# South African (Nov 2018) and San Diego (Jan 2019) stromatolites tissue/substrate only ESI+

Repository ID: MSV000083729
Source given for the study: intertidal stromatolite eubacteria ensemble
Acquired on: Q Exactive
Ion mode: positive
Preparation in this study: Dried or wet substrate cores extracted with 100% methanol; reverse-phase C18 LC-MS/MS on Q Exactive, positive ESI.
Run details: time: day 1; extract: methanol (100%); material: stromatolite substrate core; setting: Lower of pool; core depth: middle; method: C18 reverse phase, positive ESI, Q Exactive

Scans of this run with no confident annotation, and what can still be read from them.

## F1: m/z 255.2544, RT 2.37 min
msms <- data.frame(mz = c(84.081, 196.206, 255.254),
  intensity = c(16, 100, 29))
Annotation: Best ion formula, uncertain: C14H31N4+. (p = 0.67).
Annotated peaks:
  m/z 255.254 C14H31N4+ (precursor)
  m/z 196.206 C13H26N+ loss of CH5N3
  m/z 84.081 C5H10N+

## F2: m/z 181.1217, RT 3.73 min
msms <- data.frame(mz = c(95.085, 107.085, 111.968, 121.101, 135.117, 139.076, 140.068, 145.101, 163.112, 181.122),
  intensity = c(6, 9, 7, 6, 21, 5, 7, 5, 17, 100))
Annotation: [M+H]+ of C11H16O2, probably Dihydroactinidiolide, CC1(C)CCCC2(C)OC(=O)C=C12. Class: Benzofurans. (p = 0.82).
Annotated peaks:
  m/z 181.122 C11H17O2+ (precursor)
  m/z 163.112 C11H15O+ loss of H2O
  m/z 145.101 C11H13+ loss of 2 H2O
  m/z 139.076 C8H11O2+ loss of C3H6
  m/z 135.117 C10H15+ loss of CH2O2
  m/z 121.101 C9H13+ loss of C2H4O2
  m/z 107.085 C8H11+ loss of C3H6O2
  m/z 95.085 C7H11+ loss of C4H6O2
Candidates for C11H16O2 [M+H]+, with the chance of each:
  Dihydroactinidiolide, CC1(C)CCCC2(C)OC(=O)C=C12 82%
  something else 18%

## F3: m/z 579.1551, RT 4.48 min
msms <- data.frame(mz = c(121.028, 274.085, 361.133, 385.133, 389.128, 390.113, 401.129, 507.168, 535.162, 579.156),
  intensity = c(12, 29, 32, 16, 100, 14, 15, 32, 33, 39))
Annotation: Best ion formula, uncertain: C36H23N2O6+. (p = 0.83).
Annotated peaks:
  m/z 579.156 C36H23N2O6+ (precursor)
  m/z 507.168 C34H23N2O3+ loss of C2O3
  m/z 401.129 C27H17N2O2+
  m/z 390.113 C26H16NO3+
  m/z 389.128 C26H17N2O2+
  m/z 385.133 C27H17N2O+
  m/z 361.133 C25H17N2O+
  m/z 274.085 C18H12NO2+
  m/z 121.028 C7H5O2+

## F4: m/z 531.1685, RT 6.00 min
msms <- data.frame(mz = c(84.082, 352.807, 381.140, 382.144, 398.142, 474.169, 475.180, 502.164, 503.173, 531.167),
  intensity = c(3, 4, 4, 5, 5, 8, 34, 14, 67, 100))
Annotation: Losses from the precursor: CO to 503.173. Candidate ion formulas, none certain: C21H32NaO14+ (88% of fragment height). If right, neutral C21H32O14, [M+Na]+. Under C21H32NaO14+: peaks explained: 503.173 C20H32NaO13+, 381.140 C15H25O11+. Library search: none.

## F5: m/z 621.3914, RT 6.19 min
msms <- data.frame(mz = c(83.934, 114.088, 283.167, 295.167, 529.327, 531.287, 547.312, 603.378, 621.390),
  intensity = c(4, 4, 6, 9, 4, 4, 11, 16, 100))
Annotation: Best ion formula, uncertain: C40H54NaO4+. Another ion of the same compound would help confirm this. (p = 0.69).
Annotated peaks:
  m/z 621.390 C40H54NaO4+ (precursor)
  m/z 603.378 C40H52NaO3+ loss of H2O
  m/z 529.327 C33H46NaO4+ loss of C7H8
  m/z 295.167 C18H24NaO2+
  m/z 283.167 C17H24NaO2+

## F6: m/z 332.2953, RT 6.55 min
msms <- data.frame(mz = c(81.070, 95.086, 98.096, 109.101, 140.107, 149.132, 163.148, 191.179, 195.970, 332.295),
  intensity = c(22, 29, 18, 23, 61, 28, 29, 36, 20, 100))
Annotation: C22H38NO+; most likely C22H37NO as [M+H]+. No structure assigned. (p = 0.76).
Annotated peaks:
  m/z 332.295 C22H38NO+ (precursor)
  m/z 191.179 C14H23+
  m/z 163.148 C12H19+
  m/z 149.132 C11H17+
  m/z 140.107 C8H14NO+
  m/z 109.101 C8H13+
  m/z 98.096 C6H12N+
  m/z 95.086 C7H11+
  m/z 81.070 C6H9+
Candidates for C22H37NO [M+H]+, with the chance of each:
  CC(=O)NCC=C(C)CCC=C(C)CCC=C(C)CCC=C(C)C 22%
  something else 78%

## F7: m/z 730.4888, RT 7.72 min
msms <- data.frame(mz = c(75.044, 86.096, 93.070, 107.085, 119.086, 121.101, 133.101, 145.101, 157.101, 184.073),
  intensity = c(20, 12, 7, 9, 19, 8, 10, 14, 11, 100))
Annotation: Candidate ion formulas, none certain: C42H68NO9+ (96% of fragment height). If right, neutral C42H67NO9, [M+H]+. Under C42H68NO9+: main product ions: 157.101 C12H13+, 145.101 C11H13+, 133.101 C10H13+, 121.101 C9H13+, 119.086 C9H11+, 107.085 C8H11+, 93.070 C7H9+, 86.096 C5H12N+, 75.044 C3H7O2+. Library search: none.

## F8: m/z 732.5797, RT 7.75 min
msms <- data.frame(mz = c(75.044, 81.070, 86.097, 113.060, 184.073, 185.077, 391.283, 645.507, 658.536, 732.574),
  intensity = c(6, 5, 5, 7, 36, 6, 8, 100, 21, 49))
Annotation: Fragments with one fitting formula: 81.070 C6H9+, 75.044 C3H7O2+. Formula: undetermined. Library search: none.

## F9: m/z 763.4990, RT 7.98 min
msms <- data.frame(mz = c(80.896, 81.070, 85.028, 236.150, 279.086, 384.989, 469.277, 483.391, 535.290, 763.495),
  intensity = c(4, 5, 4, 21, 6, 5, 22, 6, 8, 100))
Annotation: Fragments with one fitting formula: 85.028 C4H5O2+, 81.070 C6H9+. Formula: undetermined. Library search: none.

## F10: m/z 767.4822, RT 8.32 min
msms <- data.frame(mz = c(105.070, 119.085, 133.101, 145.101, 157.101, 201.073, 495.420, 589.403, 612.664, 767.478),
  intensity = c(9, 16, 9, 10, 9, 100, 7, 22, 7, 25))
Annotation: C47H68NaO7+; most likely C47H68O7 as [M+Na]+. No structure assigned. A better scan would help confirm this. (p = 0.75).
Annotated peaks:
  m/z 767.478 C47H68NaO7+ (precursor)
  m/z 589.403 C40H54NaO2+
  m/z 495.420 C34H55O2+
  m/z 201.073 C7H14NaO5+
  m/z 157.101 C12H13+
  m/z 145.101 C11H13+
  m/z 133.101 C10H13+
  m/z 119.085 C9H11+
  m/z 105.070 C8H9+

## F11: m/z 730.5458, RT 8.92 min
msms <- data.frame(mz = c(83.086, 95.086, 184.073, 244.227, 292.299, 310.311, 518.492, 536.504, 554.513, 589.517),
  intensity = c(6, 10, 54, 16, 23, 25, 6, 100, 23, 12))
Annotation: Losses from the precursor: C6H8O6 to 554.513. Fragments with one fitting formula: 95.086 C7H11+, 83.086 C6H11+. Formula: undetermined. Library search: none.

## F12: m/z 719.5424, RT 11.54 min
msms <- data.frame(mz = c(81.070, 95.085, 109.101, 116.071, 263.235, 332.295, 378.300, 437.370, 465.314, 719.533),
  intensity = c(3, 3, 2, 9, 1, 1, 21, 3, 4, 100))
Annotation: Fragments with one fitting formula: 116.071 C5H10NO2+, 109.101 C8H13+, 95.085 C7H11+, 81.070 C6H9+. Formula: undetermined. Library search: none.

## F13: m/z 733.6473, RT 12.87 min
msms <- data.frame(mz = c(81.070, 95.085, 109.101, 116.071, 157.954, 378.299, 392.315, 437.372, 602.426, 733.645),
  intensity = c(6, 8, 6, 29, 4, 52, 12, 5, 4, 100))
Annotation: Fragments with one fitting formula: 116.071 C5H10NO2+, 109.101 C8H13+, 95.085 C7H11+, 81.070 C6H9+. Candidate ion formulas, none certain: C45H85N2O5+ (86% of fragment height). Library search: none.

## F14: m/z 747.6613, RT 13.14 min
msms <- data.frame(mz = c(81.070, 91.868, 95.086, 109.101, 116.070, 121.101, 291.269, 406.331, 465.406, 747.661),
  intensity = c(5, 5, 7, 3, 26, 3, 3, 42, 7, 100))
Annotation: Fragments with one fitting formula: 121.101 C9H13+, 116.070 C5H10NO2+, 109.101 C8H13+, 95.086 C7H11+, 81.070 C6H9+. Candidate ion formulas, none certain: C46H87N2O5+ (67% of fragment height). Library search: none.
